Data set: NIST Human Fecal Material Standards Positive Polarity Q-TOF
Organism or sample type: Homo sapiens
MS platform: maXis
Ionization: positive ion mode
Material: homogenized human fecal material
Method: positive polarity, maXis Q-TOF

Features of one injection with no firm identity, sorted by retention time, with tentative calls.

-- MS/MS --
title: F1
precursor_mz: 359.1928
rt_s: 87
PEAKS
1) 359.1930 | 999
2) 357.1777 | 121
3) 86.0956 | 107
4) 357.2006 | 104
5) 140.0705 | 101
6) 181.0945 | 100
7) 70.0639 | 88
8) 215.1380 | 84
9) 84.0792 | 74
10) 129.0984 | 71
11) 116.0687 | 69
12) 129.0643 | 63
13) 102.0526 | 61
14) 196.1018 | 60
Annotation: By mass alone: 116.0687 C5H10NO2+, 102.0526 C4H8NO2+, 86.0956 C5H12N+, 84.0792 C5H10N+, 70.0639 C4H8N+.

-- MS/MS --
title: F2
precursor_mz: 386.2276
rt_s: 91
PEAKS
1) 386.2274 | 999 C18H32N3O6+ (precursor)
2) 110.0694 | 494 C5H8N3+
3) 340.2224 | 420
4) 237.0555 | 311
5) 156.0743 | 300 C6H10N3O2+
6) 297.1548 | 163 C18H21N2O2+
7) 181.0848 | 120 C10H13O3+
8) 225.0565 | 81
9) 194.0370 | 77 C4H8N3O6+
10) 341.2240 | 75
11) 159.1103 | 71 C7H15N2O2+
12) 342.2322 | 65 C17H32N3O4+
13) 136.0731 | 61 C8H10NO+
14) 111.0695 | 51
Annotation: Best ion formula, uncertain: C18H32N3O6+. A better scan would help confirm this.

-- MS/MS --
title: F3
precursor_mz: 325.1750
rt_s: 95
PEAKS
1) 207.1110 | 999 C11H15N2O2+
2) 325.1744 | 724 C16H25N2O5+ (precursor)
3) 189.1008 | 180 C11H13N2O+
4) 225.1218 | 148 C11H17N2O3+
5) 208.1131 | 120
6) 101.0579 | 93 C5H9O2+
7) 279.1701 | 81
8) 107.0588 | 77 C6H7N2+
9) 233.0097 | 66
10) 110.0694 | 44
11) 162.0897 | 39
12) 108.0425 | 36
13) 210.1161 | 36
14) 83.0483 | 35
Annotation: Best ion formula, uncertain: C16H25N2O5+. A better scan would help confirm this.

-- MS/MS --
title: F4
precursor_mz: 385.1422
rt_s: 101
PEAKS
1) 237.0565 | 999 C12H13O3S+
2) 110.0694 | 831
3) 340.2226 | 465
4) 181.0842 | 426 C10H13O3+
5) 156.0748 | 382
6) 194.0377 | 301
7) 225.0566 | 236 C11H13O3S+
8) 341.2231 | 140
9) 238.0595 | 137
10) 196.0532 | 120
11) 222.1109 | 118 C12H16NO3+
12) 326.1049 | 103
13) 195.0997 | 83 C11H15O3+
14) 297.1541 | 81
Annotation: Best ion formula, uncertain: C17H25N2O6S+.

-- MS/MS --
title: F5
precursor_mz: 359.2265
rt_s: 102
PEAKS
1) 197.1270 | 999 C10H17N2O2+
2) 196.1428 | 799 C10H18N3O+
3) 214.1537 | 682 C10H20N3O2+
4) 86.0953 | 630 C5H12N+
5) 84.0431 | 517 C4H6NO+
6) 129.0629 | 504
7) 357.2029 | 447
8) 357.1729 | 311
9) 84.0799 | 289 C5H10N+
10) 70.0644 | 279 C4H8N+
11) 129.1013 | 251 C6H13N2O+
12) 116.0685 | 245 C5H10NO2+
13) 138.0914 | 239
14) 169.1314 | 239 C9H17N2O+
Annotation: Tentatively Gln-Val-Leu, CC(C)CC(NC(=O)C(NC(=O)C(N)CCC(N)=O)C(C)C)C(=O)O or a related isomer (C16H30N4O5, [M+H]+).

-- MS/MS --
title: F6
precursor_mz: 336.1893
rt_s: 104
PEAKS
1) 120.0791 | 999 C8H10N+
2) 188.0689 | 590 C11H10NO2+
3) 146.0575 | 248 C9H8NO+
4) 84.0802 | 242 C5H10N+
5) 136.0733 | 230 C8H10NO+
6) 164.0708 | 227
7) 130.0627 | 223 C9H8N+
8) 129.1026 | 173
9) 276.1342 | 141
10) 180.0968 | 140 C5H14N3O4+
11) 130.0851 | 126 C6H12NO2+
12) 166.0853 | 123 C9H12NO2+
13) 234.1216 | 122 C12H16N3O2+
14) 237.1261 | 120
Annotation: Ion C17H26N3O4+, likely [M+H]+ of C17H25N3O4; structure open. A better scan would help confirm this.
Structure candidates for C17H25N3O4 [M+H]+, most likely first: 7% Phe-Ala-Val, CC(NC(=O)C(N)Cc1ccccc1)C(=O)NC(C(=O)O)C(C)C; 3% CC(=O)NC(Cc1ccccc1)C(=O)NC(CCCCN)C(=O)O; 90% not listed

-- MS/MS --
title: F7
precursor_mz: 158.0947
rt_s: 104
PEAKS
1) 143.0709 | 999
2) 142.0633 | 190 C10H8N+
3) 158.0958 | 116 C11H12N+ (precursor)
4) 144.0740 | 109
5) 117.0557 | 103
6) 130.0644 | 98 C9H8N+
7) 115.0513 | 86
8) 91.0523 | 61 C7H7+
9) 116.0579 | 49
10) 156.0793 | 48
11) 128.0600 | 44
12) 131.0717 | 38
Annotation: Ion C11H12N+, likely [M+H]+ of C11H11N; structure open.

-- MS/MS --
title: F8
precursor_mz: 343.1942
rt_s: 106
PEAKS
1) 343.1948 | 999 C15H27N4O5+ (precursor)
2) 86.0953 | 369 C5H12N+
3) 155.1168 | 235 C8H15N2O+
4) 341.1795 | 231
5) 200.1384 | 177
6) 237.0566 | 166
7) 141.0998 | 153 C7H13N2O+
8) 198.1071 | 123 C5H16N3O5+
9) 136.0734 | 117 C8H10NO+
10) 129.1003 | 116 C6H13N2O+
11) 146.0912 | 105 C5H12N3O2+
12) 183.1097 | 105 C9H15N2O2+
13) 156.1011 | 92 C8H14NO2+
14) 144.0763 | 87
Annotation: Ion C15H27N4O5+, likely [M+H]+ of C15H26N4O5; structure open. A better scan would help confirm this.
Structure candidates for C15H26N4O5 [M+H]+, most likely first: 10% Asn-Ile-Pro, CCC(C)C(NC(=O)C(N)CC(N)=O)C(=O)N1CCCC1C(=O)O; 3% Asn-Leu-Pro, CC(C)CC(NC(=O)C(N)CC(N)=O)C(=O)N1CCCC1C(=O)O; 87% not listed

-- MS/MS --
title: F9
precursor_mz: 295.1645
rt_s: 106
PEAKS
1) 136.0736 | 999 C8H10NO+
2) 295.1645 | 612 C15H23N2O4+ (precursor)
3) 195.1112 | 549 C10H15N2O2+
4) 119.0468 | 201 C8H7O+
5) 91.0526 | 159 C7H7+
6) 133.0735 | 122 C8H9N2+
7) 120.0791 | 105 C8H10N+
8) 137.0770 | 86
9) 95.0578 | 74
10) 177.0988 | 65 C10H13N2O+
11) 84.0781 | 51
12) 197.1261 | 49 C10H17N2O2+
13) 196.1139 | 45
14) 129.1013 | 39
Annotation: Likely H-Tyr-Leu-OH, CC(C)CC(NC(=O)C(N)Cc1ccc(O)cc1)C(=O)O or a close isomer (C15H22N2O4, [M+H]+).
Structure candidates for C15H22N2O4 [M+H]+, most likely first: 15% H-Tyr-Ile-OH, CCC(C)C(NC(=O)C(N)Cc1ccc(O)cc1)C(=O)O; 9% H-Tyr-Leu-OH, CC(C)CC(NC(=O)C(N)Cc1ccc(O)cc1)C(=O)O; 76% not listed

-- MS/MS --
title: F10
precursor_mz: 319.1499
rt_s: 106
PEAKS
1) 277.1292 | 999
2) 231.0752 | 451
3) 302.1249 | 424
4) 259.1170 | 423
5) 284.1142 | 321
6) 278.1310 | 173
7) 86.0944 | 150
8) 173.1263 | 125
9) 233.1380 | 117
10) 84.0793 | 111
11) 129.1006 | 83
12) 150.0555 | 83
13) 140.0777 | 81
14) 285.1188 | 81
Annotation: Best ion formula, uncertain: C14H19N6O3+. A better scan would help confirm this.

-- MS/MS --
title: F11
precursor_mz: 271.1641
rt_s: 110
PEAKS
1) 271.1644 | 999 C13H23N2O4+ (precursor)
2) 136.0734 | 167 C8H10NO+
3) 134.0944 | 118 C9H12N+
4) 154.0846 | 112 C8H12NO2+
5) 171.1111 | 110 C8H15N2O2+
6) 126.0882 | 90
7) 178.0847 | 86 C10H12NO2+
8) 226.0407 | 75
9) 108.0780 | 68
10) 94.0632 | 67 C6H8N+
11) 98.0940 | 53 C6H12N+
12) 84.0792 | 47 C5H10N+
13) 152.0694 | 43 C8H10NO2+
14) 82.0636 | 42 C5H8N+
Annotation: Best ion formula, uncertain: C13H23N2O4+.

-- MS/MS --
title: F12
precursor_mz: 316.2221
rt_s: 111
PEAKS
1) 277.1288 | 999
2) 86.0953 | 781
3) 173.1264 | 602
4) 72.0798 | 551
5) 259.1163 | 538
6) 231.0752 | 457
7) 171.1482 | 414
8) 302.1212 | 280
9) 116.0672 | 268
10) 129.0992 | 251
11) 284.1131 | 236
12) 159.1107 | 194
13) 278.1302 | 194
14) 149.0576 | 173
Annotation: Best ion formula, uncertain: C15H30N3O4+.

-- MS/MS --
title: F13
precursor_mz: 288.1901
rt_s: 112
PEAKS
1) 129.1004 | 999 C6H13N2O+
2) 86.0951 | 963 C5H12N+
3) 143.1158 | 911 C7H15N2O+
4) 116.0692 | 222 C5H10NO2+
5) 72.0799 | 204 C4H10N+
6) 84.0787 | 155 C5H10N+
7) 107.0481 | 119 C7H7O+
8) 70.0642 | 106 C4H8N+
9) 158.0944 | 106 C11H12N+
10) 157.0614 | 104
11) 245.1246 | 89
12) 243.1099 | 87
13) 130.0843 | 86 C6H12NO2+
14) 84.0436 | 85 C4H6NO+
Annotation: Best ion formula, uncertain: C13H26N3O4+.
Structure candidates for C13H25N3O4 [M+H]+, most likely first: 28% Gly-Ile-Val, CCC(C)C(NC(=O)CN)C(=O)NC(C(=O)O)C(C)C; 5% Gly-Leu-Val, CC(C)CC(NC(=O)CN)C(=O)NC(C(=O)O)C(C)C; 4% Gly-Val-Ile, CCC(C)C(NC(=O)C(NC(=O)CN)C(C)C)C(=O)O; 63% not listed

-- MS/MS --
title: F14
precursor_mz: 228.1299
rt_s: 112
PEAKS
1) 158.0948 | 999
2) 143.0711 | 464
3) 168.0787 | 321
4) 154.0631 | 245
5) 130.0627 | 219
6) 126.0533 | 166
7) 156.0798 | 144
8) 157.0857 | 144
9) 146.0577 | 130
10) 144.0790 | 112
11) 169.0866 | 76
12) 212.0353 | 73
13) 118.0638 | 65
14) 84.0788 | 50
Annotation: No confident match or formula.

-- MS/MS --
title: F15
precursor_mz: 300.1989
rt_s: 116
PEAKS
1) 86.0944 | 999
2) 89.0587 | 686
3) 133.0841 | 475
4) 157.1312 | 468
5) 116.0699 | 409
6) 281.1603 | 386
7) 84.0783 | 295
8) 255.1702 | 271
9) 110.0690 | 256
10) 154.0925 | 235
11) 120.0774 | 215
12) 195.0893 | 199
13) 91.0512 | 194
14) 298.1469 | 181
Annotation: By mass alone: 116.0699 C5H10NO2+, 89.0587 C4H9O2+, 86.0944 C5H12N+.

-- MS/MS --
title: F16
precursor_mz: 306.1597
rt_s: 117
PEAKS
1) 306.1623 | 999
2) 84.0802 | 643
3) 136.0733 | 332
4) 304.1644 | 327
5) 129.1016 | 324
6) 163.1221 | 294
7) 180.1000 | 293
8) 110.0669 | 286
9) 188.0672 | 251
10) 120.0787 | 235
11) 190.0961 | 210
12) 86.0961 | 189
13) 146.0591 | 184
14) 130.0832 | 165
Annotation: By mass alone: 86.0961 C5H12N+, 84.0802 C5H10N+.

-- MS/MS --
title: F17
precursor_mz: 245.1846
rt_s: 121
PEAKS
1) 86.0946 | 999 C5H12N+
2) 120.0797 | 120 C8H10N+
3) 197.0702 | 116
4) 156.0800 | 114
5) 84.0425 | 95 C4H6NO+
6) 146.0574 | 94
7) 84.0786 | 86 C5H10N+
8) 132.1001 | 81 C6H14NO2+
9) 144.0775 | 66
10) 118.0614 | 58
11) 170.0595 | 54
12) 215.0785 | 54
13) 143.0720 | 47
14) 142.0623 | 41
Annotation: Tentatively Leucylleucine, CC(C)CC(N)C(=O)NC(CC(C)C)C(=O)O or a related isomer (C12H24N2O3, [M+H]+).

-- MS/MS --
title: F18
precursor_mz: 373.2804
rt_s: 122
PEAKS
1) 86.0952 | 999 C5H12N+
2) 129.1001 | 904 C6H13N2O+
3) 371.1909 | 884
4) 84.0800 | 829 C5H10N+
5) 283.1766 | 339
6) 199.1791 | 269 C11H23N2O+
7) 197.1622 | 263 C11H21N2O+
8) 120.0801 | 219 C8H10N+
9) 116.0676 | 182
10) 224.1732 | 182 C12H22N3O+
11) 215.1384 | 174 C10H19N2O3+
12) 130.0838 | 159 C6H12NO2+
13) 200.1355 | 154 C9H18N3O2+
14) 110.0668 | 144
Annotation: Tentatively Lys-Leu-Ile, CCC(C)C(NC(=O)C(CC(C)C)NC(=O)C(N)CCCCN)C(=O)O or a related isomer (C18H36N4O4, [M+H]+). A better scan would help confirm this.

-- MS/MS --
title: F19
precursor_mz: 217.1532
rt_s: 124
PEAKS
1) 144.0786 | 999
2) 86.0952 | 512 C5H12N+
3) 146.1149 | 198 C7H16NO2+
4) 143.0698 | 176 C7H11O3+
5) 72.0801 | 153 C4H10N+
6) 84.0804 | 123 C5H10N+
7) 130.0620 | 112
8) 145.0819 | 86
9) 155.0593 | 83
10) 129.1029 | 76
11) 171.0874 | 72
12) 117.0560 | 63
13) 157.0723 | 62
14) 169.0754 | 56
Annotation: Ion C10H21N2O3+, likely [M+H]+ of C10H20N2O3; structure open. A better scan would help confirm this.

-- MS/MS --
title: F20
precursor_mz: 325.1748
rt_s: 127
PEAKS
1) 207.1111 | 999 C11H15N2O2+
2) 325.1747 | 725 C16H25N2O5+ (precursor)
3) 210.1105 | 260 C11H16NO3+
4) 103.0374 | 257 C4H7O3+
5) 120.0789 | 192 C8H10N+
6) 189.1006 | 144 C11H13N2O+
7) 225.1215 | 102 C11H17N2O3+
8) 208.1150 | 100
9) 86.0953 | 97 C5H12N+
10) 116.0691 | 91 C5H10NO2+
11) 192.0993 | 79 C11H14NO2+
12) 129.1004 | 73 C6H13N2O+
13) 194.1171 | 66 C11H16NO2+
14) 101.0575 | 65 C5H9O2+
Annotation: Best ion formula, uncertain: C16H25N2O5+. A better scan would help confirm this.

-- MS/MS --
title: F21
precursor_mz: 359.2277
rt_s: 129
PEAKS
1) 183.1115 | 999 C9H15N2O2+
2) 86.0952 | 816 C5H12N+
3) 201.1217 | 783 C9H17N2O3+
4) 197.1266 | 583 C10H17N2O2+
5) 196.1429 | 579 C10H18N3O+
6) 84.0434 | 493 C4H6NO+
7) 72.0791 | 374 C4H10N+
8) 143.1159 | 362 C7H15N2O+
9) 116.0685 | 344 C5H10NO2+
10) 102.0533 | 339 C4H8NO2+
11) 138.0888 | 308
12) 129.0641 | 301 C5H9N2O2+
13) 156.0780 | 294 C11H10N+
14) 215.1372 | 271 C10H19N2O3+
Annotation: Ion C16H31N4O5+, likely [M+H]+ of C16H30N4O5; structure open.

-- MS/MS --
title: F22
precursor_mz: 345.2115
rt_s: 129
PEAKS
1) 343.1868 | 999
2) 141.1004 | 724 C7H13N2O+
3) 86.0948 | 684 C5H12N+
4) 186.1226 | 456 C8H16N3O2+
5) 200.1367 | 359 C9H18N3O2+
6) 215.1368 | 355 C10H19N2O3+
7) 127.0852 | 311 C6H11N2O+
8) 169.0950 | 287 C8H13N2O2+
9) 129.0998 | 267 C6H13N2O+
10) 155.1151 | 243 C8H15N2O+
11) 201.1221 | 243 C9H17N2O3+
12) 183.1113 | 186 C9H15N2O2+
13) 116.0692 | 182 C5H10NO2+
14) 72.0793 | 179 C4H10N+
Annotation: Ion C15H29N4O5+, likely [M+H]+ of C15H28N4O5; structure open.

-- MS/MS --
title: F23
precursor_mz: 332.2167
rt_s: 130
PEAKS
1) 173.1262 | 999 C8H17N2O2+
2) 120.0792 | 606 C8H10N+
3) 275.1081 | 585
4) 187.1428 | 459 C9H19N2O2+
5) 86.0947 | 340 C5H12N+
6) 128.1055 | 280 C7H14NO+
7) 129.1002 | 263 C6H13N2O+
8) 101.0688 | 217 C4H9N2O+
9) 180.1012 | 198 C10H14NO2+
10) 84.0789 | 189 C5H10N+
11) 149.0578 | 177 C9H9O2+
12) 121.0818 | 176
13) 136.0746 | 161 C8H10NO+
14) 74.0590 | 153 C3H8NO+
Annotation: Ion C15H30N3O5+, likely [M+H]+ of C15H29N3O5; structure open.
Structure candidates for C15H29N3O5 [M+H]+, most likely first: 19% Thr-Val-Ile, CCC(C)C(NC(=O)C(NC(=O)C(N)C(C)O)C(C)C)C(=O)O; 17% Thr-Val-Leu, CC(C)CC(NC(=O)C(NC(=O)C(N)C(C)O)C(C)C)C(=O)O; 64% not listed

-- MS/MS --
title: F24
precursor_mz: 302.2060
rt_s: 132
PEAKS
1) 143.1160 | 999 C7H15N2O+
2) 195.0900 | 557
3) 72.0796 | 458 C4H10N+
4) 86.0946 | 290 C5H12N+
5) 285.1229 | 185
6) 84.0787 | 168 C5H10N+
7) 129.0993 | 165
8) 120.0797 | 129 C8H10N+
9) 157.1318 | 83 C8H17N2O+
10) 130.0838 | 83 C6H12NO2+
11) 70.0634 | 79 C4H8N+
12) 171.1111 | 71 C8H15N2O2+
13) 89.0582 | 70
14) 130.0607 | 68 C4H8N3O2+
Annotation: Ion C14H28N3O4+, likely [M+H]+ of C14H27N3O4; structure open. A better scan would help confirm this.
Structure candidates for C14H27N3O4 [M+H]+, most likely first: 11% Ala-Leu-Val, CC(C)CC(NC(=O)C(C)N)C(=O)NC(C(=O)O)C(C)C; 10% Ala-Ile-Val, CCC(C)C(NC(=O)C(C)N)C(=O)NC(C(=O)O)C(C)C; 3% Leu-Ala-Val, CC(C)CC(N)C(=O)NC(C)C(=O)NC(C(=O)O)C(C)C; 76% not listed

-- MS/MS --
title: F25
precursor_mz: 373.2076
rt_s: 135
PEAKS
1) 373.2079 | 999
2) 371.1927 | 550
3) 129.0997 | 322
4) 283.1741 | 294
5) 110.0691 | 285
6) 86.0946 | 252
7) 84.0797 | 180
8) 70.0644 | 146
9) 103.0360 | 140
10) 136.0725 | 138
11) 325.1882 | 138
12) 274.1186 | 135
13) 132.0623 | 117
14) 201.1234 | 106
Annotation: By mass alone: 86.0946 C5H12N+, 84.0797 C5H10N+, 70.0644 C4H8N+.

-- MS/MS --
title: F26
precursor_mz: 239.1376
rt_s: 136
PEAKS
1) 175.1211 | 999 C11H15N2+
2) 221.1264 | 557 C12H17N2O2+
3) 107.0590 | 383 C6H7N2+
4) 119.0578 | 117 C7H7N2+
5) 147.0899 | 108 C9H11N2+
6) 120.0788 | 104 C8H10N+
7) 237.1600 | 91
8) 84.0791 | 71 C5H10N+
9) 176.1237 | 69
10) 137.1055 | 63 C8H13N2+
11) 118.0599 | 62
12) 192.0993 | 58 C11H14NO2+
13) 162.0553 | 56
14) 134.0582 | 53 C8H8NO+
Annotation: Best ion formula, uncertain: C12H19N2O3+. A better scan would help confirm this.

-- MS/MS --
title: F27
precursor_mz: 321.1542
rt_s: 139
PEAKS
1) 203.0909 | 999 C10H11N4O+
2) 321.1552 | 742 C15H21N4O4+ (precursor)
3) 221.1023 | 285
4) 319.1648 | 248
5) 207.1121 | 189 C11H15N2O2+
6) 219.1126 | 180
7) 303.1449 | 153
8) 86.0948 | 117 C5H12N+
9) 204.0937 | 117
10) 135.0642 | 114
11) 143.1158 | 95 C7H15N2O+
12) 84.0796 | 88 C5H10N+
13) 110.0700 | 86 C5H8N3+
14) 185.0800 | 75
Annotation: Best ion formula, uncertain: C15H21N4O4+.

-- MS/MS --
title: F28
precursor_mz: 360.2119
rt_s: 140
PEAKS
1) 86.0949 | 999 C5H12N+
2) 215.1366 | 770 C10H19N2O3+
3) 197.1266 | 768 C10H17N2O2+
4) 129.0998 | 480 C6H13N2O+
5) 102.0532 | 456 C4H8NO2+
6) 84.0435 | 417 C4H6NO+
7) 156.0762 | 327
8) 110.0695 | 321 C5H8N3+
9) 183.1114 | 296 C9H15N2O2+
10) 84.0789 | 284 C5H10N+
11) 170.1147 | 238 C9H16NO2+
12) 201.1220 | 223 C9H17N2O3+
13) 120.0789 | 213 C8H10N+
14) 116.0683 | 192 C5H10NO2+
Annotation: Tentatively Glu-Val-Leu, CC(C)CC(NC(=O)C(NC(=O)C(N)CCC(=O)O)C(C)C)C(=O)O or a related isomer (C16H29N3O6, [M+H]+).
Structure candidates for C16H29N3O6 [M+H]+, most likely first: 11% Glu-Val-Leu, CC(C)CC(NC(=O)C(NC(=O)C(N)CCC(=O)O)C(C)C)C(=O)O; 9% Glu-Leu-Val, CC(C)CC(NC(=O)C(N)CCC(=O)O)C(=O)NC(C(=O)O)C(C)C; 4% Glu-Val-Ile, CCC(C)C(NC(=O)C(NC(=O)C(N)CCC(=O)O)C(C)C)C(=O)O; 4% Glu-Ile-Val, CCC(C)C(NC(=O)C(N)CCC(=O)O)C(=O)NC(C(=O)O)C(C)C; 72% not listed

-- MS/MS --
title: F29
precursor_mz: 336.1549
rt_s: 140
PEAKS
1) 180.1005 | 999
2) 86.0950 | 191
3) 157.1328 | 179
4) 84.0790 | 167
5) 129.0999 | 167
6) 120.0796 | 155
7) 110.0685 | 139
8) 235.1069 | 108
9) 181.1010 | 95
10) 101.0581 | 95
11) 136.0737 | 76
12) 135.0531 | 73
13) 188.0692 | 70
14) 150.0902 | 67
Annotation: By mass alone: 157.1328 C8H17N2O+, 120.0796 C8H10N+, 86.0950 C5H12N+, 84.0790 C5H10N+. Tentative formulas, best first: C16H22N3O5+ (score 0.34, explains 83%).
